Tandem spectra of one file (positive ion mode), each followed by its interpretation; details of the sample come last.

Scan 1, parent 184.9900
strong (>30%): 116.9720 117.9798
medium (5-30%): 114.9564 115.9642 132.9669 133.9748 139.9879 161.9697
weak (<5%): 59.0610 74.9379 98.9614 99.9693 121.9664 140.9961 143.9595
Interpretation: Reads as inorganic or metal-containing ion. Confidence 0.80. tR 476 s.

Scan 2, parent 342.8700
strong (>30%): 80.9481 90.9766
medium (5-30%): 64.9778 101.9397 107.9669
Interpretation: Likely salt cluster ion: C3H3O6Cl2Na6+. Confidence 0.95. tR 475 s.

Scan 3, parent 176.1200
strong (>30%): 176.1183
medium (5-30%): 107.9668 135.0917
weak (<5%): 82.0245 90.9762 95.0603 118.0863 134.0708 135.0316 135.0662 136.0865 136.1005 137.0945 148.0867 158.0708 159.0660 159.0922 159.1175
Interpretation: Ion formula probably C10H14N3+. Confidence 0.89. tR 475 s.
Peaks: 176.1183 = precursor | 159.0922 = C10H11N2+ (NH3 lost) | 148.0867 = C8H10N3+ (C2H4 lost) | 136.1005 = C8H12N2+• | 136.0865 = C7H10N3+ (C3H4 lost) | 135.0917 = C8H11N2+ (C2H3N lost) | 134.0708 = C7H8N3+ (C3H6 lost) | 95.0603 = C5H7N2+ (C5H7N lost)

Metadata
Instrument: Q Exactive
Preparation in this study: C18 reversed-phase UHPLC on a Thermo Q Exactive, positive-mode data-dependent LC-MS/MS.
Material: standard mix
Run type: standard
Method: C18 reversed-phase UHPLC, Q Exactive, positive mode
Project: EMP 500 Metabolomics
